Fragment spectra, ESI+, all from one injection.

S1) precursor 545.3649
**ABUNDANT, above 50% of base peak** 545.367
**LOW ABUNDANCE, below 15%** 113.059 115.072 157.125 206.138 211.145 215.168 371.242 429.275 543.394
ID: Tentative composition C27H54NaO9+. This ion alone may not settle the call. Observed at 10.2 min.

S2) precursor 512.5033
**ABUNDANT, above 50% of base peak** 256.263 [C16H34NO+] 283.262 [C18H35O2+]
**LESS ABUNDANT, 15-50%** 257.268 512.501 [C32H66NO3+ (precursor)]
**LOW ABUNDANCE, below 15%** 109.104 258.267 274.272 284.269 311.294 [C20H39O2+] 383.142
ID: Ion formula C32H66NO3+; adduct and structure open. A better scan would help confirm this. Observed at 9.3 min.
Possible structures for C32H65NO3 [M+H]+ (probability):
  2-[dodecyl(2-hydroxyethyl)amino]ethyl hexadecanoate, CCCCCCCCCCCCCCCC(=O)OCCN(CCO)CCCCCCCCCCCC, p=0.10
  none of these, p=0.90

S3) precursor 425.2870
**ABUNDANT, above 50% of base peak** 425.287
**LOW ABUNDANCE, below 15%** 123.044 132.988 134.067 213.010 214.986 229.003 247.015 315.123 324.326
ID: No confident formula. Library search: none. Observed at 9.6 min.

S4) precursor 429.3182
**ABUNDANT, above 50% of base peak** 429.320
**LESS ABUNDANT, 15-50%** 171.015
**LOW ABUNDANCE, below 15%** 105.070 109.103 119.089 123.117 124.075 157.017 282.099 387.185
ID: Low-mass fragments fit 123.117 C9H15+, 105.070 C8H9+. No confident formula. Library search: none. Observed at 9.4 min.

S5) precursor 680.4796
**ABUNDANT, above 50% of base peak** 495.265 [C30H40O4P+] 551.328 [C34H48O4P+] 607.391 [C38H56O4P+]
**LESS ABUNDANT, 15-50%** 439.204 [C26H32O4P+] 496.271 552.333 608.395 663.455 [C42H64O4P+]
**LOW ABUNDANCE, below 15%** 497.275 664.456
ID: Likely Tris(2,4-di-tert-butylphenyl)phosphate, CC(C)(C)c1ccc(OP(=O)(Oc2ccc(C(C)(C)C)cc2C(C)(C)C)Oc2ccc(C(C)(C)C)cc2C(C)(C)C)c(C(C)(C)C)c1 (C42H63O4P, [M+NH4]+). Likely class: Organic phosphoric acids and derivatives. Observed at 9.9 min.
Possible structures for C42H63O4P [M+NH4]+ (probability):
  Tris(2,4-di-tert-butylphenyl)phosphate, CC(C)(C)c1ccc(OP(=O)(Oc2ccc(C(C)(C)C)cc2C(C)(C)C)Oc2ccc(C(C)(C)C)cc2C(C)(C)C)c(C(C)(C)C)c1, p=0.80
  none of these, p=0.20

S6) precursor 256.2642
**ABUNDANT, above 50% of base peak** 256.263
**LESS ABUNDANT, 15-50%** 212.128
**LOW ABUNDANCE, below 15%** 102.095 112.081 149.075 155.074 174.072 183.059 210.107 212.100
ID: Tentative composition C16H34NO+. A better scan would help confirm this. Observed at 10.1 min.

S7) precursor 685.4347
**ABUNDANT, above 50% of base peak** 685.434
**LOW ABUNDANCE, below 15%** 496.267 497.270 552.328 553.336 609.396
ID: Tentative composition C42H63NaO4P+. This ion alone may not settle the call. Observed at 9.8 min.

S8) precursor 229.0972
**ABUNDANT, above 50% of base peak** 183.092 [C12H11N2+]
**LESS ABUNDANT, 15-50%** 148.086
**LOW ABUNDANCE, below 15%** 107.061 [C6H7N2+] 115.054 [C9H7+] 118.064 [C8H8N+] 124.086 172.085 184.095 188.118 229.096 [C13H13N2O2+ (precursor)]
ID: Tentative composition C13H13N2O2+. The call may need more than this one scan. Observed at 9.4 min.
Possible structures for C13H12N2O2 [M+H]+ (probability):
  CC1=NC(C(=O)O)Cc2c1[nH]c1ccccc21, p=0.43
  none of these, p=0.57

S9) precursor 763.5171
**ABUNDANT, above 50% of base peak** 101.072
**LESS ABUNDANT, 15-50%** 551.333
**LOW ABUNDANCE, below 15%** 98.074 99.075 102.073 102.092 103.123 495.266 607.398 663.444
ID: Low-mass fragments fit 102.092 C5H12NO+, 101.072 C4H9N2O+. No confident formula. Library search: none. Observed at 9.8 min.

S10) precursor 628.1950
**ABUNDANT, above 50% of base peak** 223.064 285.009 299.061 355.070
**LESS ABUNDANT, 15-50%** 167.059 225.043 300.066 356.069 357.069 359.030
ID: Reads as siloxane background ion. Observed at 10.1 min.

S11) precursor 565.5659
**ABUNDANT, above 50% of base peak** 282.280 [C18H36NO+] 310.310 [C20H40NO+]
**LESS ABUNDANT, 15-50%** 281.296 [C18H37N2+] 283.280 311.317 327.336 [C20H43N2O+]
**LOW ABUNDANCE, below 15%** 299.304 [C18H39N2O+] 309.325 [C20H41N2+] 565.569 [C36H73N2O2+ (precursor)]
ID: [M+H]+ of C36H72N2O2; probably N-[2-(hexadecanoylamino)ethyl]octadecanamide, CCCCCCCCCCCCCCCCCC(=O)NCCNC(=O)CCCCCCCCCCCCCCC or a near isomer. Observed at 9.5 min.
Possible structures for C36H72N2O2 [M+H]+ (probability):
  N-[2-(hexadecanoylamino)ethyl]octadecanamide, CCCCCCCCCCCCCCCCCC(=O)NCCNC(=O)CCCCCCCCCCCCCCC, p=0.72
  none of these, p=0.28

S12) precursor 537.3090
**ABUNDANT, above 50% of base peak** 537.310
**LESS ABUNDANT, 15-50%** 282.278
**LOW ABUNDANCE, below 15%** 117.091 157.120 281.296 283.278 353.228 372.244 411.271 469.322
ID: Tentative composition C31H47NaO4P+. This ion alone may not settle the call. Observed at 10.3 min.

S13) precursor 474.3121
**ABUNDANT, above 50% of base peak** 306.125 [C16H21NO3P+] 362.187 [C20H29NO3P+]
**LESS ABUNDANT, 15-50%** 250.063 [C12H13NO3P+] 363.189
**LOW ABUNDANCE, below 15%** 251.067 291.082 307.121 403.205 418.250 [C24H37NO3P+] 419.254
ID: Tentative composition C28H45NO3P+. Likely class: Benzene and substituted derivatives. Observed at 10.0 min.
Possible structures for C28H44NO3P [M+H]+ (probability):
  CC(C)(C)c1ccc(OP(N)(=O)Oc2ccc(C(C)(C)C)cc2C(C)(C)C)c(C(C)(C)C)c1 (in silico), p=0.18
  none of these, p=0.82

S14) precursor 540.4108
**ABUNDANT, above 50% of base peak** 157.122 [C9H17O2+] 282.280 [C18H36NO+]
**LESS ABUNDANT, 15-50%** 233.176 [C12H25O4+] 283.282 299.304 429.285 537.314 538.323
**LOW ABUNDANCE, below 15%** 115.074 [C6H11O2+] 281.293
ID: Tentative composition C27H58NO9+. A better scan would help confirm this. Observed at 10.2 min.

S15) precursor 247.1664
**ABUNDANT, above 50% of base peak** 124.087 [C6H10N3+]
**LESS ABUNDANT, 15-50%** 148.086 [C8H10N3+] 231.162
**LOW ABUNDANCE, below 15%** 107.061 [C6H7N2+] 119.086 148.063 [C6H6N5+] 149.088 154.072 165.117 177.076
ID: Ion formula C12H19N6+; adduct and structure open. A better scan would help confirm this. Observed at 9.4 min.

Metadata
Sample origin: Staphylococcus aureus
Mass spectrometer: maXis
Preparation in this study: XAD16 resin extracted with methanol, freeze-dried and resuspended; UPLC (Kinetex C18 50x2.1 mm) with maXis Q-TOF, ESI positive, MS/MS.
Material: culture XAD16 extract
Treatment: monoculture
Strain: JE2
Method: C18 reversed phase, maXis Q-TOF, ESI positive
Setting: anaerobic
Extract: methanol-water (4:1)
Medium: BHI with XAD16
Dataset: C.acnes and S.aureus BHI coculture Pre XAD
